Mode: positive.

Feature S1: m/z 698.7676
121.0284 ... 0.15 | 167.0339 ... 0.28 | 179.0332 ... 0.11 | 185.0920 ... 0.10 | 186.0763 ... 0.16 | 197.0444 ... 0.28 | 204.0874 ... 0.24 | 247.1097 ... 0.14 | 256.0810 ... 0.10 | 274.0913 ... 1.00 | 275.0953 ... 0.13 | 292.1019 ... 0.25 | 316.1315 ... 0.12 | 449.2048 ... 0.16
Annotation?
No confident match or formula. Retention 1.7 min.

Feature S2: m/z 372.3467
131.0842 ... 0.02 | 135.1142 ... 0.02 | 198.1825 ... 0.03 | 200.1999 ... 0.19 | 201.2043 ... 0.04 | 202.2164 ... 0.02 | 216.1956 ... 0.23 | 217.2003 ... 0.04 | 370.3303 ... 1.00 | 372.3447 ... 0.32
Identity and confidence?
C22H46NO3+; most likely C22H46NO3 as [M]+. No structure assigned. Retention 2.3 min.

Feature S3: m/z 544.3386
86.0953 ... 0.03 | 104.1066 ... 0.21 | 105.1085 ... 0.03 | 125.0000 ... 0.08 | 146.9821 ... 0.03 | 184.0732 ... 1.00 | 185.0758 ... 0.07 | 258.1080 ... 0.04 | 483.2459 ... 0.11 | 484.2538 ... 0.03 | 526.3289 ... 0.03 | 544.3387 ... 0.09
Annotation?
Likely the lipid LPC 20:4 (C28H50NO7P, [M+H]+). (p = 0.88). Retention 3.4 min.
Peak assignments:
544.3387 precursor
184.0732 C5H15NO4P+
125.0000 C2H6O4P+
104.1066 C5H14NO+

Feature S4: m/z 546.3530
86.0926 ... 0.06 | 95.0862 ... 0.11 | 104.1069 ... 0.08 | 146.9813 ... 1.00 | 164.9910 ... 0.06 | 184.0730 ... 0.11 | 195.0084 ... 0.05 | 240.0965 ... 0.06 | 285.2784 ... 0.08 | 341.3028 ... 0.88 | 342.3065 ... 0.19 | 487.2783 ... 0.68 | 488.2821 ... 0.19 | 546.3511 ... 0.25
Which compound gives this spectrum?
A weak lead: LPC 18:0 or its isomer PC O-18:0, C26H54NO7P, [M+Na]+. A better scan would help confirm this. (p = 0.54). Retention 4.2 min.
Peak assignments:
546.3511 precursor
487.2783 C23H45NaO7P+ (C3H9N lost)
285.2784 C18H37O2+
146.9813 C2H5NaO4P+
104.1069 C5H14NO+
95.0862 C7H11+

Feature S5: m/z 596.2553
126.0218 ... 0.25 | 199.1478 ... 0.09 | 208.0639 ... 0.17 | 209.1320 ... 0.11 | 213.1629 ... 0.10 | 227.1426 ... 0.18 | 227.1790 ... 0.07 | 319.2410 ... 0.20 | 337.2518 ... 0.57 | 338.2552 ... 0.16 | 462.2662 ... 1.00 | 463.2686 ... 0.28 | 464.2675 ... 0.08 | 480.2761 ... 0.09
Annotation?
The ion is C26H46NO10S2+. (p = 0.97). Retention 2.1 min.
Peak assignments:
464.2675 C22H42NO7S+
337.2518 C24H33O+
319.2410 C24H31+
227.1790 C17H23+
227.1426 C16H19O+
213.1629 C16H21+
209.1320 C16H17+
208.0639 C7H14NO4S+
199.1478 C15H19+
126.0218 C2H8NO3S+

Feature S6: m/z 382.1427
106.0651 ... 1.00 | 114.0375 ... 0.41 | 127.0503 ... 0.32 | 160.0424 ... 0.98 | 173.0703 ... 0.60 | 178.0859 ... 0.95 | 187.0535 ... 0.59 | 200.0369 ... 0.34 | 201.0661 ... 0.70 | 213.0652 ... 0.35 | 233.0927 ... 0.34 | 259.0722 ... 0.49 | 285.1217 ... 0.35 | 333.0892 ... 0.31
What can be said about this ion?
C17H24N3O5S+; most likely C17H23N3O5S as [M+H]+. No structure assigned. A better scan would help confirm this. (p = 0.80). Retention 2.0 min.
Peak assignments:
333.0892 C16H17N2O4S+ (CH7NO lost)
233.0927 C12H13N2O3+
213.0652 C12H9N2O2+
201.0661 C11H9N2O2+
200.0369 C8H10NO3S+
178.0859 C10H12NO2+
173.0703 C10H9N2O+
160.0424 C6H10NO2S+
127.0503 C5H7N2O2+
114.0375 C5H8NS+
106.0651 C7H8N+

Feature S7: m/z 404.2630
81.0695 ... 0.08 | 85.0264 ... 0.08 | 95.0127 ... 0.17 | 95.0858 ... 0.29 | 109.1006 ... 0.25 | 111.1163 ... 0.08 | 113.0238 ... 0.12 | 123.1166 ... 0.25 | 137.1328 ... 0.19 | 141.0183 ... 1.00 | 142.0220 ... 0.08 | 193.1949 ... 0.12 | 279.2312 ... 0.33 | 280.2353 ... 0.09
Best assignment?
C20H38NO7+; most likely C20H34O7 as [M+NH4]+. No structure assigned. A better scan would help confirm this. (p = 0.73). Retention 2.9 min.
Possible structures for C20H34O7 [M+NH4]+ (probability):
CCCCCCCCCCCCCC(=O)OCC(O)C1OC(=O)C(O)=C1O: 29%
CCCCCCCCCCCCOC1=C(O)C(C(O)COC(C)=O)OC1=O: 4%
not listed: 67%
Peak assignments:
279.2312 C18H31O2+
193.1949 C14H25+
141.0183 C6H5O4+
137.1328 C10H17+
123.1166 C9H15+
113.0238 C5H5O3+
111.1163 C8H15+
109.1006 C8H13+
95.0858 C7H11+
95.0127 C5H3O2+
81.0695 C6H9+

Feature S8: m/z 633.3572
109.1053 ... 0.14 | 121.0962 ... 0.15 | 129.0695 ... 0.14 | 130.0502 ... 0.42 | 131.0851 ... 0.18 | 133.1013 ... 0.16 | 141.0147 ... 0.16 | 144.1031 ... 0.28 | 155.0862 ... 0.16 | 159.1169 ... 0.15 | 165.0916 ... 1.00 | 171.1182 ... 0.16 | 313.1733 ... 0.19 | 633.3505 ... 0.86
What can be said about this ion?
Low-mass fragments fit 159.1169 C12H15+, 133.1013 C10H13+, 131.0851 C10H11+, 130.0502 C5H8NO3+, 129.0695 C10H9+. Retention 3.1 min.

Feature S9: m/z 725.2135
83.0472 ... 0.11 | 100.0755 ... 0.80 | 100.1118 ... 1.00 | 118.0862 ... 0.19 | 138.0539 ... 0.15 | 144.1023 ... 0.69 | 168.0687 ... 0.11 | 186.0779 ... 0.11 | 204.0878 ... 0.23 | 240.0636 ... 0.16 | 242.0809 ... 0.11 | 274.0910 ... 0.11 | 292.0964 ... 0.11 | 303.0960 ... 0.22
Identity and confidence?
Low-mass fragments fit 118.0862 C5H12NO2+, 100.1118 C6H14N+, 100.0755 C5H10NO+. Retention 1.6 min.

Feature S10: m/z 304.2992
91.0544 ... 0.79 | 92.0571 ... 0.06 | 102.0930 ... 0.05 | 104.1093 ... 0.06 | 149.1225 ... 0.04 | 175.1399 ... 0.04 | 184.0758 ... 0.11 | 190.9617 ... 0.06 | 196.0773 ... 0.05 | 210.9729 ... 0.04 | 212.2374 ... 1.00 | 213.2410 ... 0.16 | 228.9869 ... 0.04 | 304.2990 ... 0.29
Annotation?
The ion is C21H38N+. A better scan would help confirm this. (p = 0.97). Retention 3.9 min.
Peak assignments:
304.2990 precursor
212.2374 C14H30N+ (C7H8 lost)
91.0544 C7H7+

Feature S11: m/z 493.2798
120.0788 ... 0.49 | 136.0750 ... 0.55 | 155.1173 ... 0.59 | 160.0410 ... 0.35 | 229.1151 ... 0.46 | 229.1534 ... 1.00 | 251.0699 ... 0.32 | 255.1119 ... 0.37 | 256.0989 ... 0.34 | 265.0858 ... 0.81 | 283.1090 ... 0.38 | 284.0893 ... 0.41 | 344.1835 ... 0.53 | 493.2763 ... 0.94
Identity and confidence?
Low-mass fragments fit 155.1173 C8H15N2O+, 136.0750 C8H10NO+. Commonly read as 136.0750 (tyrosine immonium), though other structures fit. Retention 2.0 min.

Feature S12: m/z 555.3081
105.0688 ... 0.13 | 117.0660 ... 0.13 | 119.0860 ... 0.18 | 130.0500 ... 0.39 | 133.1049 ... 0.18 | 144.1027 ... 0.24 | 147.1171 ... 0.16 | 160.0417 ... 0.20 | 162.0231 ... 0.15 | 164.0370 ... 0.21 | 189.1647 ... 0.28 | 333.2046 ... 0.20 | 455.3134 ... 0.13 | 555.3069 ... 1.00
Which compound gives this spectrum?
Tentative composition C28H47N2O7S+. A better scan would help confirm this. (p = 0.78). Retention 2.6 min.
Peak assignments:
555.3069 precursor
333.2046 C20H29O4+
164.0370 C5H10NO3S+
160.0417 C6H10NO2S+
147.1171 C11H15+
144.1027 C7H14NO2+
133.1049 C7H17S+
130.0500 C5H8NO3+
119.0860 C9H11+
117.0660 C4H9N2O2+
105.0688 C8H9+

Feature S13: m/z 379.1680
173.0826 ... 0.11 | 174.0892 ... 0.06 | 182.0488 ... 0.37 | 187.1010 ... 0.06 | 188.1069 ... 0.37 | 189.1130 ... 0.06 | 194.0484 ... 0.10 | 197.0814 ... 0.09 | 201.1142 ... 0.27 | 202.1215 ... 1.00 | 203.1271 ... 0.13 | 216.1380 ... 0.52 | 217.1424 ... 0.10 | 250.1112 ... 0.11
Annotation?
C19H27N2O4S+; most likely C19H26N2O4S as [M+H]+. No structure assigned. A better scan would help confirm this. (p = 0.73). Retention 2.4 min.
Peak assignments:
250.1112 C10H20NO4S+
216.1380 C14H18NO+
202.1215 C13H16NO+
201.1142 C13H15NO+•
197.0814 C10H13O4+
194.0484 C6H12NO4S+
188.1069 C12H14NO+
182.0488 C5H12NO4S+
173.0826 C11H11NO+•

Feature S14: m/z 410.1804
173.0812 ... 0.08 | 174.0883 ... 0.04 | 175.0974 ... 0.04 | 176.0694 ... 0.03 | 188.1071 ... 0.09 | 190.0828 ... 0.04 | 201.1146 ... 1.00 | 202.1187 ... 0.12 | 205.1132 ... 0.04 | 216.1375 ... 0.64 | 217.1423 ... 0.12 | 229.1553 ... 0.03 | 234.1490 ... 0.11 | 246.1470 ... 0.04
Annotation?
Tentative composition C20H28NO8+. A better scan would help confirm this. (p = 0.71). Retention 2.0 min.
Peak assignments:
234.1490 C14H20NO2+
216.1375 C14H18NO+
201.1146 C13H15NO+•
188.1071 C12H14NO+
173.0812 C8H13O4+

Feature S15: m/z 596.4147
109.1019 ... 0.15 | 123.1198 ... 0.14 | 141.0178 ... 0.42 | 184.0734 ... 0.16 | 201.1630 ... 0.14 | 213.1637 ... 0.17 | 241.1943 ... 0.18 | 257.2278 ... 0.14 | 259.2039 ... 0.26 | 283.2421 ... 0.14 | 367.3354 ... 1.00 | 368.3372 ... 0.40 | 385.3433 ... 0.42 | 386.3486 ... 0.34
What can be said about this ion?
C33H58NO8+; most likely C33H54O8 as [M+NH4]+. No structure assigned. Retention 4.0 min.

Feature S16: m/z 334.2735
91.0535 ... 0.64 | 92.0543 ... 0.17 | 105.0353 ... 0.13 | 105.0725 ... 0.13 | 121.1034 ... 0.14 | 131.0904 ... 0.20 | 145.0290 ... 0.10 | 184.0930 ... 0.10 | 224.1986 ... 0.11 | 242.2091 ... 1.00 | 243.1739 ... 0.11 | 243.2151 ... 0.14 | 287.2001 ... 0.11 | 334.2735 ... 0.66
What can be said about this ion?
Tentative composition C21H36NO2+. Retention 2.5 min.

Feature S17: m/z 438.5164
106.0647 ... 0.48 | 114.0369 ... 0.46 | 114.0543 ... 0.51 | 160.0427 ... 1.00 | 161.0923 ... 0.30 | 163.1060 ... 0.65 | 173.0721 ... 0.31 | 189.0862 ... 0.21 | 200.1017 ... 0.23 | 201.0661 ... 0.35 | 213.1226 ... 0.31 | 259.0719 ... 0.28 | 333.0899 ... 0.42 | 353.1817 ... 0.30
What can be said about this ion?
Low-mass fragments fit 161.0923 C6H13N2O3+, 114.0543 C5H8NO2+, 106.0647 C7H8N+. Retention 1.8 min.

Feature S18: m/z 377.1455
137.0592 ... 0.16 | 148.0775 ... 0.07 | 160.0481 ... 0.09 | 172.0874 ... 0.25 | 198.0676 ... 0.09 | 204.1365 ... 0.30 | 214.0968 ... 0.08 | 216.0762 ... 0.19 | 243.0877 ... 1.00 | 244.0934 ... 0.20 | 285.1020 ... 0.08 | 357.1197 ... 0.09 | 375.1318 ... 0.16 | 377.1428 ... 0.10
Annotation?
Tentatively Riboflavin, Cc1cc2nc3c(=O)[nH]c(=O)nc-3n(CC(O)C(O)C(O)CO)c2cc1C (C17H20N4O6, [M+H]+). Likely class: Pteridines and derivatives. (p = 0.67). Retention 1.9 min.
Possible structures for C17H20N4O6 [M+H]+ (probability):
Riboflavin, Cc1cc2nc3c(=O)[nH]c(=O)nc-3n(CC(O)C(O)C(O)CO)c2cc1C: 67%
Cc1cc2nc3[nH]c(=O)n(CC(O)C(O)C(O)CO)c(=O)c3nc2cc1C: 8%
Cc1cc2nc(-c3nnco3)c(=O)n(CC(O)C(O)C(O)CO)c2cc1C: 6%
Cc1cc2nc3c(=O)[nH]c(=O)[nH]c3nc2cc1CCC(O)C(O)C(O)CO: 3%
not listed: 16%
Peak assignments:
377.1428 precursor
243.0877 C12H11N4O2+
216.0762 C11H10N3O2+
214.0968 C12H12N3O+
204.1365 C11H16N4+•
172.0874 C10H10N3+
137.0592 C8H9O2+

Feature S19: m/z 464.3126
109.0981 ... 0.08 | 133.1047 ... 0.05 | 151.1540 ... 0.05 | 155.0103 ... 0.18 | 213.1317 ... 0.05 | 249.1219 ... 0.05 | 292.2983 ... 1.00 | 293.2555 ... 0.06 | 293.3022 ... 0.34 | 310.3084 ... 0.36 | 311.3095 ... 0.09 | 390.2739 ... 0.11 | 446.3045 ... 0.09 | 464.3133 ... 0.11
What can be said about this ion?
The ion is C23H47NO6P+. A better scan would help confirm this. Retention 3.9 min.

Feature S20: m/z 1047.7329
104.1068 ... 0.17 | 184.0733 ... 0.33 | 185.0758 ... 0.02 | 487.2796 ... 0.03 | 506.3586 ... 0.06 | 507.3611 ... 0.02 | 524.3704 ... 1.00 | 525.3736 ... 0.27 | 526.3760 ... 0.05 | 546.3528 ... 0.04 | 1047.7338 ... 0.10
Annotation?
The ion is C52H109N2O14P2+. Some main peaks are unassigned, so the spectrum may be mixed. Retention 4.3 min.

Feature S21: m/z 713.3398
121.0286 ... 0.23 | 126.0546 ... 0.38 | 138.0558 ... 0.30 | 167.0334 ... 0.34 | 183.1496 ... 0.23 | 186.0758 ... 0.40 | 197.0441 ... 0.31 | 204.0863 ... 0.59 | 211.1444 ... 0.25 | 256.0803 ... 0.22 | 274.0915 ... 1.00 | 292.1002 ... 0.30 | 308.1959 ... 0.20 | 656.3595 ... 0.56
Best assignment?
Low-mass fragments fit 126.0546 C6H8NO2+. Retention 1.8 min.

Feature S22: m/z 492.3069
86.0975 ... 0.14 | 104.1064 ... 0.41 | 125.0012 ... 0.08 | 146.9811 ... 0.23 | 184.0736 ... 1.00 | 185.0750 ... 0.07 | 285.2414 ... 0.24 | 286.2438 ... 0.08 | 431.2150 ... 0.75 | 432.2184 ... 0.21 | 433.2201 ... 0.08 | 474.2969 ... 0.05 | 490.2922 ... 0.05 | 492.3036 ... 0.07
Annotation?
A weak lead: LPC 16:2, C24H46NO7P, [M+H]+. (p = 0.51). Retention 3.0 min.
Peak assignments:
492.3036 precursor
474.2969 C24H45NO6P+ (H2O lost)
285.2414 C17H33O3+
184.0736 C5H15NO4P+
104.1064 C5H14NO+

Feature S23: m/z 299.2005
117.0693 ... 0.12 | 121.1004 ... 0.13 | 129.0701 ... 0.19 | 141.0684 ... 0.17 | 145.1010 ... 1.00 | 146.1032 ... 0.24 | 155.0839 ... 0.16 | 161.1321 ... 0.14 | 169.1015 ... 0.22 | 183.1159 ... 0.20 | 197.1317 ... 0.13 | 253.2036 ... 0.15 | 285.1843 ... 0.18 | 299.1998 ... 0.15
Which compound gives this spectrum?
Tentative composition C20H27O2+. (p = 0.84). Retention 2.9 min.
Possible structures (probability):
CC(C)(O)c1ccc2c(c1)CCC1C(C)(C(=O)O)CCCC21C as [M+H-H2O]+: 17%
C=C(C)c1ccc2c(c1)CCC1C(C)(C(=O)O)CCCC21C as [M+H]+: 5%
CC12CCC3C4CCC(=O)C=C4C=CC3C1CCC2CC=O as [M+H]+: 4%
not listed: 74%
Peak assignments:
299.1998 precursor
285.1843 C19H25O2+ (CH2 lost)
197.1317 C15H17+
183.1159 C14H15+
169.1015 C13H13+
161.1321 C12H17+
145.1010 C11H13+
129.0701 C10H9+
121.1004 C9H13+
117.0693 C9H9+

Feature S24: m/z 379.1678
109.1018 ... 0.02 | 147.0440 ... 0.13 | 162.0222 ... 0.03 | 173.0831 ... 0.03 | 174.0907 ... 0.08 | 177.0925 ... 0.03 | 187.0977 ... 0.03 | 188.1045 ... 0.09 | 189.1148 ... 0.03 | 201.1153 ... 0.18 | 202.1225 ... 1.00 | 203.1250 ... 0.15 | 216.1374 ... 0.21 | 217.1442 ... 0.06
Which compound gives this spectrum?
C19H27N2O4S+; most likely C19H26N2O4S as [M+H]+. No structure assigned. A better scan would help confirm this. (p = 0.72). Retention 2.2 min.
Peak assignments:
216.1374 C14H18NO+
202.1225 C13H16NO+
201.1153 C13H15NO+•
174.0907 C11H12NO+
147.0440 C9H7O2+

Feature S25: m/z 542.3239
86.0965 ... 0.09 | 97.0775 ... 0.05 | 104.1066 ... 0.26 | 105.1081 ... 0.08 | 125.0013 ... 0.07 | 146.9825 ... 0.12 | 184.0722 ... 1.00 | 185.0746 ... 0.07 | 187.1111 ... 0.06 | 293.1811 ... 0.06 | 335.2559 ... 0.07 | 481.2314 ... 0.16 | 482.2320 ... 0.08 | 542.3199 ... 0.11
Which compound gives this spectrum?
A weak lead: LPC 20:5, C28H48NO7P, [M+H]+. (p = 0.66). Retention 3.2 min.
Peak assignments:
542.3199 precursor
187.1111 C13H15O+
184.0722 C5H15NO4P+
104.1066 C5H14NO+
86.0965 C5H12N+

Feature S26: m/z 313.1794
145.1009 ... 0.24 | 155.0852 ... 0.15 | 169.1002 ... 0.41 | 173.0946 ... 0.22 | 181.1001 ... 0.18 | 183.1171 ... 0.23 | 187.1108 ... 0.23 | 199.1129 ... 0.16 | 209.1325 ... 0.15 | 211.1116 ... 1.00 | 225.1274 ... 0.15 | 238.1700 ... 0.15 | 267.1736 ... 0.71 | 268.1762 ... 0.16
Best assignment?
C20H25O3+; most likely C20H24O3 as [M+H]+. No structure assigned. (p = 0.87). Retention 2.2 min.
Possible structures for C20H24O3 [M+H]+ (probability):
CCc1c(C)ccc2c1C(=O)CC1C3(C)CCCC21COC3=O: 26%
C=C(C)c1ccc2c(c1)C(=O)CC1C(C)(C(=O)O)CCCC21C (in silico): 8%
CCc1c(C)ccc2c1C(=O)CC1C3(C)CCCC21OCC3=O: 4%
not listed: 62%
Peak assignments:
267.1736 C19H23O+ (CH2O2 lost)
225.1274 C16H17O+ (C4H8O2 lost)
211.1116 C15H15O+
209.1325 C16H17+
187.1108 C13H15O+
183.1171 C14H15+
181.1001 C14H13+
169.1002 C13H13+
155.0852 C12H11+
145.1009 C11H13+

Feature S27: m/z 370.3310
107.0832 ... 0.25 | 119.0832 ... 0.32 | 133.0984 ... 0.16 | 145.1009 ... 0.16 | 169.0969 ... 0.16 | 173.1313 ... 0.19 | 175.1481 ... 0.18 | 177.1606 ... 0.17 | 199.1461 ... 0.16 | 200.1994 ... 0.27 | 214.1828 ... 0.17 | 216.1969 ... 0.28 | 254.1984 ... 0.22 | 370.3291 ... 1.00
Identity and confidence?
Tentative composition C22H44NO3+. Some main peaks are unassigned, so the spectrum may be mixed. Retention 2.3 min.

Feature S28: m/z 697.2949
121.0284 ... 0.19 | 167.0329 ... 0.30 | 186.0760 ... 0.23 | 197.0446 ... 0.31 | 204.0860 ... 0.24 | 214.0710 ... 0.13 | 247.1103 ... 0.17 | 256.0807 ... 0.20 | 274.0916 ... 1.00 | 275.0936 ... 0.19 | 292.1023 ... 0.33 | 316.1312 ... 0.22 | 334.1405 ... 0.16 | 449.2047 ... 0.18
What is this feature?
Unassigned. Retention 1.7 min.

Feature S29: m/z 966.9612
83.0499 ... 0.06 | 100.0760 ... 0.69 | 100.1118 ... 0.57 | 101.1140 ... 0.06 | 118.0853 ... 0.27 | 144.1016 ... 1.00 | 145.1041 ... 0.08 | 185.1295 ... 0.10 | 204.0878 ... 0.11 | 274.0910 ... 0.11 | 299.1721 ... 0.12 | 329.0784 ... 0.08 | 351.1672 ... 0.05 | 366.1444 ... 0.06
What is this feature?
Low-mass fragments fit 144.1016 C7H14NO2+, 100.1118 C6H14N+, 100.0760 C5H10NO+. Retention 1.8 min.

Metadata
Organism or sample type: Mus musculus
Acquired on: impact
Material: feces
Genotype: ApoE knockout
Data set: ApoE-Knockout Mice Hypoxia Antibiotics
MassIVE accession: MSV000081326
